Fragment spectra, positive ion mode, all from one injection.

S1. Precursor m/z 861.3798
# +++ over 20%
155.0490 [C11H7O+], 241.0933
# ++ 5 to 20%
69.0025, 156.0535, 327.1332, 345.1444
# + up to 5%
173.0605 [C11H9O2+], 242.0963, 259.1050, 858.3463
Interpretation: Ion C40H61O20+, likely [M+H]+ of C40H60O20; structure open. Class: Carboxylic acids and derivatives. Another ion of the same compound would help confirm this. RT = 319 s

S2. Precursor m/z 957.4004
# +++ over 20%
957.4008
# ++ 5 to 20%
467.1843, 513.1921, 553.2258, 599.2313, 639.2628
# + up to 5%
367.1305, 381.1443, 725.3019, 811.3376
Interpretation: Neutral losses: C6H10O4 to 811.3376. No formula scored well. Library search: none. RT = 322 s

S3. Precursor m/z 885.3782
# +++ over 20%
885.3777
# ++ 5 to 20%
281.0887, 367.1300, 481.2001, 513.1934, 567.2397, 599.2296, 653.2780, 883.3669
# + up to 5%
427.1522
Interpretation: No formula scored well. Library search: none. RT = 323 s

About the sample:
Species named by the depositors: Several mushrooms species
Mass spectrometer: impact HD
Material: mushroom fruiting body tissue
Setting: wild collected, mushroom festival, rural
Extract: methanol
Project: Mount Pisgah Mushrooms 2019 Samples
Keywords: Mushrooms, Mount Pisgah
MassIVE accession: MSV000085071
